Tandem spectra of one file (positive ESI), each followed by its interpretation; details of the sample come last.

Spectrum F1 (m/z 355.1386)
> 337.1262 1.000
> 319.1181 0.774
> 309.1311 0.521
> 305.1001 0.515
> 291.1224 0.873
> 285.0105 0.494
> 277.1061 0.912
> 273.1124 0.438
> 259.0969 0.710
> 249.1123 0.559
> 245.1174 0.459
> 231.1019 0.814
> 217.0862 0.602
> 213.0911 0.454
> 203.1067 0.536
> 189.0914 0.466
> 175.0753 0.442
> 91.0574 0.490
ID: Neutral losses: 2 H2O to 319.1181, CH2O2 + H2O to 291.1224, C6H12O6 to 175.0753. C17H23O8+; most likely C17H22O8 as [M+H]+. No structure assigned. (p = 0.94). Retention time: 707 s.

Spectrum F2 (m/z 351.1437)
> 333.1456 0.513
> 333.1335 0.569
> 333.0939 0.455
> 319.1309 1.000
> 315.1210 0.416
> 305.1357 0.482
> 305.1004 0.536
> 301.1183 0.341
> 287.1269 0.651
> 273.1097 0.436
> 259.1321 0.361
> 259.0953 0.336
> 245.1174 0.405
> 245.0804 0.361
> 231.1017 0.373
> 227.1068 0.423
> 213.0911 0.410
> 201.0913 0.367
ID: Neutral losses: H2O to 333.1335, CH2O2 + H2O to 287.1269. C18H23O7+; most likely C18H22O7 as [M+H]+. No structure assigned. (p = 0.94). Retention time: 687 s.

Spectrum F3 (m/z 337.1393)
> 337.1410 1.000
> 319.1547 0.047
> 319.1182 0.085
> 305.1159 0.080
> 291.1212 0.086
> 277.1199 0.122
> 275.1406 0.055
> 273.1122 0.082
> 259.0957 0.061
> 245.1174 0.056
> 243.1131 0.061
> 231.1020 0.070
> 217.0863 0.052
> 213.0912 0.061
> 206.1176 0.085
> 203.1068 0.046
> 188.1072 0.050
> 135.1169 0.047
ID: Best ion formula, uncertain: C16H21N2O6+. This scan alone may not settle the call. (p = 0.77). Retention time: 707 s.

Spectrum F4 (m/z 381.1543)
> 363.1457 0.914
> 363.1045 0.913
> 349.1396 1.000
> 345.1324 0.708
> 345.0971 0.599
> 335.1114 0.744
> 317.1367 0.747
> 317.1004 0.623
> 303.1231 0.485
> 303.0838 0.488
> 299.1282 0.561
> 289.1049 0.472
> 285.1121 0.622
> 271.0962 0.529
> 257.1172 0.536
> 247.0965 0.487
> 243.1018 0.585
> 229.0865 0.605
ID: Neutral losses: 2 H2O to 345.1324. C19H25O8+; most likely C19H24O8 as [M+H]+. No structure assigned. (p = 0.95). Retention time: 682 s.

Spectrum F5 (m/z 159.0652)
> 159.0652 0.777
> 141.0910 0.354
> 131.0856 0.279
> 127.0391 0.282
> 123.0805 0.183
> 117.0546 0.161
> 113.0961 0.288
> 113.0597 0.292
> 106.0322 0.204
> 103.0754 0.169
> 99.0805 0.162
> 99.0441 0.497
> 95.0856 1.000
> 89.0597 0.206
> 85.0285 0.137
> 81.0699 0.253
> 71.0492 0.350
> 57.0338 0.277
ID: Neutral losses: CH4O to 127.0391, C2H2O to 117.0546, CH2O2 to 113.0597, C2H4O2 to 99.0441. Fragments: 127.0391 C6H7O3+, 113.0597 C6H9O2+, 99.0441 C5H7O2+, 71.0492 C4H7O+. C7H11O4+; most likely C7H10O4 as [M+H]+. No structure assigned. (p = 0.88). Retention time: 686 s.

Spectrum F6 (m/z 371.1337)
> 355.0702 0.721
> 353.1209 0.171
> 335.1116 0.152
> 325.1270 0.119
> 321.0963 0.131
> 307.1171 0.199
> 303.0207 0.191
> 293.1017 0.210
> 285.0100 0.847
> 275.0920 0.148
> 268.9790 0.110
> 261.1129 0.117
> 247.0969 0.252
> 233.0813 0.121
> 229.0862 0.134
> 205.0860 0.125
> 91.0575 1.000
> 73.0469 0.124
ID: Likely siloxane background ion. (p = 0.95). Retention time: 693 s.

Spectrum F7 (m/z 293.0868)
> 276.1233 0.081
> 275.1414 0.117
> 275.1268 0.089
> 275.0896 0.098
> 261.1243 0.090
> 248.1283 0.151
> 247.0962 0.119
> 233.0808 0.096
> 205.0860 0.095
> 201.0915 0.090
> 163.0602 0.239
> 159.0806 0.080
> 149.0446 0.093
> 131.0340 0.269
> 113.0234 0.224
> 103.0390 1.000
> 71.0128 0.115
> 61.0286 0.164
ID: Neutral losses: C6H10O5 to 131.0340, C6H12O6 to 113.0234. Best ion formula, uncertain: C11H17O9+. (p = 0.51). Retention time: 692 s.

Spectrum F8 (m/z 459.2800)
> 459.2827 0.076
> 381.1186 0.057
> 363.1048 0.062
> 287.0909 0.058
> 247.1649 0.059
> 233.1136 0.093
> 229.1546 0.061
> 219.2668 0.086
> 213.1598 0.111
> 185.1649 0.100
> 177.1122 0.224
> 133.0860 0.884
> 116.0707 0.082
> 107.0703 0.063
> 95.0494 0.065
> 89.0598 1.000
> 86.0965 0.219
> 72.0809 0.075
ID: Small ions: 133.0860 C6H13O3+, 116.0707 C5H10NO2+, 89.0598 C4H9O2+, 86.0965 C5H12N+, 72.0809 C4H10N+. Formula: undetermined. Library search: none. Retention time: 682 s.

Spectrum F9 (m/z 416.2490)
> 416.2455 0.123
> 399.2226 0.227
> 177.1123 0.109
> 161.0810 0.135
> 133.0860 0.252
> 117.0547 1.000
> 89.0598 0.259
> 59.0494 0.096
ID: Neutral losses: NH3 to 399.2226. Tentatively COC(=O)COCCOCCOCCOCCOCCOCCOCCO or a related isomer (C17H34O10, [M+NH4]+). (p = 0.52). Retention time: 706 s.
Structure candidates for C17H34O10 [M+NH4]+, most likely first: 0.38 COC(=O)COCCOCCOCCOCCOCCOCCOCCO; 0.62 none of these

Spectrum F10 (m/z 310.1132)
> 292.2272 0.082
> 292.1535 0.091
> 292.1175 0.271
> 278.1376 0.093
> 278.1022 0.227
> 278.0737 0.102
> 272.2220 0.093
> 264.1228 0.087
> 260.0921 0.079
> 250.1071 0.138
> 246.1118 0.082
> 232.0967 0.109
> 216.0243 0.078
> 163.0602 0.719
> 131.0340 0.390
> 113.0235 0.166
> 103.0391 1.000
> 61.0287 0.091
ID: Peaks explained: 163.0602 C6H11O5+, 103.0391 C4H7O3+. C11H20NO9+; most likely C11H16O9 as [M+NH4]+. No structure assigned. (p = 0.72). Retention time: 692 s.

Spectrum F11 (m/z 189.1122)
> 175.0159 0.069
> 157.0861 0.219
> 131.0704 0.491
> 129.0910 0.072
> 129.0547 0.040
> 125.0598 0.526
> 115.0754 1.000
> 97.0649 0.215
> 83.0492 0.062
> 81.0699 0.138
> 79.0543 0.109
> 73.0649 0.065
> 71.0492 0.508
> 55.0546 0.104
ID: Neutral losses: CH4O to 157.0861. C9H17O4+; most likely C9H16O4 as [M+H]+. No structure assigned. (p = 0.85). Retention time: 691 s.

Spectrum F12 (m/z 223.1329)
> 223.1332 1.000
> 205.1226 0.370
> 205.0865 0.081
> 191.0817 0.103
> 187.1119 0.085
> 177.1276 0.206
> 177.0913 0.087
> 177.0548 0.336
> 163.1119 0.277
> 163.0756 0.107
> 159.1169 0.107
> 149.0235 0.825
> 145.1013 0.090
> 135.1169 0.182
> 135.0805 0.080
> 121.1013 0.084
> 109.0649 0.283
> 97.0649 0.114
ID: Neutral losses: H2O to 205.1226, CH2O2 to 177.1276, C2H4O2 to 163.1119, CH2O2 + H2O to 159.1169. C13H19O3+; most likely C13H18O3 as [M+H]+. No structure assigned. (p = 0.78). Retention time: 694 s.

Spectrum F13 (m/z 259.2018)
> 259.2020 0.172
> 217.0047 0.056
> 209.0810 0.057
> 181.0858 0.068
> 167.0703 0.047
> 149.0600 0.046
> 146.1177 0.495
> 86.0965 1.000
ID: Best ion formula, uncertain: C13H27N2O3+. The call may need more than this one scan. (p = 0.81). Retention time: 701 s.
Structure candidates for C13H26N2O3 [M+H]+, most likely first: 0.19 7-(6-aminohexylamino)-7-oxoheptanoic acid, NCCCCCCNC(=O)CCCCCC(=O)O; 0.81 none of these

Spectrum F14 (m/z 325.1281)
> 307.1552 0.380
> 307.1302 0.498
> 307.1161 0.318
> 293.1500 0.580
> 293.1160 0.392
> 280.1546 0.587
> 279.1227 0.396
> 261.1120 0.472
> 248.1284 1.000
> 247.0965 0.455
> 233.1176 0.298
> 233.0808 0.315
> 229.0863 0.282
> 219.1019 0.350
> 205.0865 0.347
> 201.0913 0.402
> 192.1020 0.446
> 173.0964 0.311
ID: Neutral losses: CH2O2 to 279.1227, CH2O2 + H2O to 261.1120. Formula: undetermined. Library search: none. Retention time: 690 s.

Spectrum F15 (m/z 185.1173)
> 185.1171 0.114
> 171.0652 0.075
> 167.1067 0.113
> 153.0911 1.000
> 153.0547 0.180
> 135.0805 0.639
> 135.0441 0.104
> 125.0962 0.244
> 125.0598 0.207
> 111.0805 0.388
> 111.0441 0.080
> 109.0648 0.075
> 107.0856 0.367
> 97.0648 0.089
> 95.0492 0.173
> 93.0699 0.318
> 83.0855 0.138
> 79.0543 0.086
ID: Neutral losses: H2O to 167.1067, CH4O to 153.0911, C2H4O2 to 125.0962. Tentatively the lipid FA 9:2;O methyl ester (C10H16O3, [M+H]+). (p = 0.54). Retention time: 691 s.

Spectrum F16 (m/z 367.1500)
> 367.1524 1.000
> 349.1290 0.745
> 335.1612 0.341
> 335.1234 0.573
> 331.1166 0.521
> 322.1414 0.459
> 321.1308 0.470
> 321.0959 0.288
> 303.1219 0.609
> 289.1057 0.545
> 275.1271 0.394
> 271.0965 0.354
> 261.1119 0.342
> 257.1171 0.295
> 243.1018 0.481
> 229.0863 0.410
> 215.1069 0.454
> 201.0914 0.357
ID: Neutral losses: CH4O to 335.1234. Best ion formula, uncertain: C17H23N2O7+. This ion alone may not settle the call. (p = 0.72). Retention time: 697 s.

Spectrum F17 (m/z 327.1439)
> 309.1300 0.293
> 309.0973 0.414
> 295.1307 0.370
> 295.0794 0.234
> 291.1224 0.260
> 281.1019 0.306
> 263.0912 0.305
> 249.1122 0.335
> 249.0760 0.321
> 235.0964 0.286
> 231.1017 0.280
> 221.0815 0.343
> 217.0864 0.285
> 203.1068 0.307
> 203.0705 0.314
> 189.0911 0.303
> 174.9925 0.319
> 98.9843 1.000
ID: Neutral losses: 2 H2O to 291.1224, C2H6O to 281.1019. Fragments: 249.1122 C14H17O4+, 249.0760 C13H13O5+, 221.0815 C12H13O4+. Best ion formula, uncertain: C16H23O7+. (p = 0.72). Retention time: 692 s.

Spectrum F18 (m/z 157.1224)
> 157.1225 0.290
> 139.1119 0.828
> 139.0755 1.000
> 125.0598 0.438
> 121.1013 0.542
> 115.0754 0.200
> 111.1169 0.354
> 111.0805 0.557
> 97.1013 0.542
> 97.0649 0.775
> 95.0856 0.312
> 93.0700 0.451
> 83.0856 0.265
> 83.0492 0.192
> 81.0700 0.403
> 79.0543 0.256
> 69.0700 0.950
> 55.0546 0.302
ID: Neutral losses: H2O to 139.1119, 2 H2O to 121.1013, C2H6O to 111.0805, C2H4O2 to 97.1013. C9H17O2+; most likely C9H16O2 as [M+H]+. No structure assigned. (p = 0.96). Retention time: 707 s.

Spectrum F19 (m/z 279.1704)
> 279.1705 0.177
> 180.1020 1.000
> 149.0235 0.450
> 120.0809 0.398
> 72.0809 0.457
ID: Main product ions: 180.1020 C10H14NO2+, 149.0235 C8H5O3+, 120.0809 C8H10N+, 72.0809 C4H10N+. Tentatively COC(=O)C(Cc1ccccc1)NC(=O)C(N)C(C)C or a related isomer (C15H22N2O3, [M+H]+). (p = 0.56). Retention time: 682 s.
Structure candidates for C15H22N2O3 [M+H]+, most likely first: 0.56 COC(=O)C(Cc1ccccc1)NC(=O)C(N)C(C)C; 0.08 methyl 2-(2-aminopentanoylamino)-3-phenylpropanoate, CCCC(N)C(=O)NC(Cc1ccccc1)C(=O)OC; 0.36 none of these

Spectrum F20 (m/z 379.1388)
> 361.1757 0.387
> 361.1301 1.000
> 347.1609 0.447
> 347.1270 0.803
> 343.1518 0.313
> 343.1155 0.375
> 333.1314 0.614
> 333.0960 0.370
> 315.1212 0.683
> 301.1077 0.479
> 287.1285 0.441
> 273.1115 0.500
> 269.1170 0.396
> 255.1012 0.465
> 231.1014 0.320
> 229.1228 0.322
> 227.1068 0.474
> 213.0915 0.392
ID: Formula: undetermined. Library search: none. Retention time: 699 s.

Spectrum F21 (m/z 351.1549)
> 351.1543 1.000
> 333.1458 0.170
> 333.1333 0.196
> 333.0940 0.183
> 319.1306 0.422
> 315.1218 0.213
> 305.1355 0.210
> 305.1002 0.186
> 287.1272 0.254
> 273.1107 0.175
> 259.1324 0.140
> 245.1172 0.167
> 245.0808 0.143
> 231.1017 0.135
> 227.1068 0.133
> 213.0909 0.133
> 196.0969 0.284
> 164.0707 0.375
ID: Neutral losses: H2O to 333.1458. Fragments: 333.1458 C17H21N2O5+, 245.1172 C15H17O3+, 196.0969 C10H14NO3+, 164.0707 C9H10NO2+. Best ion formula, uncertain: C17H23N2O6+. (p = 0.72). Retention time: 690 s.

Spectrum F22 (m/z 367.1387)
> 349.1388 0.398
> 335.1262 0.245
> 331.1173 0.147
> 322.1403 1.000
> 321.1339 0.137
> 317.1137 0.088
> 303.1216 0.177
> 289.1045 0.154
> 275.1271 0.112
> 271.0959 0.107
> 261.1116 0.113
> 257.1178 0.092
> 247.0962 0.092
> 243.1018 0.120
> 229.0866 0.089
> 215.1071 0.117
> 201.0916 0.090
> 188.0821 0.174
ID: Neutral losses: 2 H2O to 331.1173, CH2O2 to 321.1339. C18H23O8+; most likely C18H22O8 as [M+H]+. No structure assigned. Retention time: 695 s.

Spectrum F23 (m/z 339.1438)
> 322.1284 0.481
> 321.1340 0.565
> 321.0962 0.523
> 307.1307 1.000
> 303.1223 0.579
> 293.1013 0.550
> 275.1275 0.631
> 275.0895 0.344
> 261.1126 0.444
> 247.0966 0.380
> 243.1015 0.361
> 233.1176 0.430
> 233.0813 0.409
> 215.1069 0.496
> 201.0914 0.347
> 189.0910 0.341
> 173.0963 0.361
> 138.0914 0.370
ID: Neutral losses: H2O to 321.1340, 2 H2O to 303.1223, C2H6O to 293.1013, CH2O2 + H2O to 275.1275. C17H23O7+; most likely C17H22O7 as [M+H]+. No structure assigned. This scan alone may not settle the call. (p = 0.84). Retention time: 702 s.

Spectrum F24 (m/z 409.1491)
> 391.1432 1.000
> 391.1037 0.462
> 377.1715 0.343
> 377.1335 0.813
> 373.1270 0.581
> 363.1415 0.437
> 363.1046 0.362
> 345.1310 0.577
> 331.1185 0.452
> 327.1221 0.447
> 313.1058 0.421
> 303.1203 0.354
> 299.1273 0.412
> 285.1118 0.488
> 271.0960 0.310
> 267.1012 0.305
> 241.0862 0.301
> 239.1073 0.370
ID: Formula: undetermined. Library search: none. Retention time: 687 s.

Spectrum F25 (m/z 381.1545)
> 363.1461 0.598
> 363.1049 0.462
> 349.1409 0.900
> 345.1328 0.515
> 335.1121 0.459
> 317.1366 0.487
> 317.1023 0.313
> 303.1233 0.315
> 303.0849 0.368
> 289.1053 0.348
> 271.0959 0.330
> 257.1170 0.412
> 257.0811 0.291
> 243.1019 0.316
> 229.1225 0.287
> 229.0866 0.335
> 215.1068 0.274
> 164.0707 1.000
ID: Neutral losses: 2 H2O to 345.1328, C2H6O to 335.1121. Fragments: 345.1328 C19H21O6+, 335.1121 C17H19O7+, 271.0959 C16H15O4+, 257.1170 C16H17O3+, 243.1019 C15H15O3+, 229.0866 C14H13O3+. C19H25O8+; most likely C19H24O8 as [M+H]+. No structure assigned. (p = 0.94). Retention time: 703 s.

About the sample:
Source given for the study: environmental samples
Method: laboratory 24
Material: algae extract 45% in marine DOM
Extract: PPL solid-phase extraction
Study: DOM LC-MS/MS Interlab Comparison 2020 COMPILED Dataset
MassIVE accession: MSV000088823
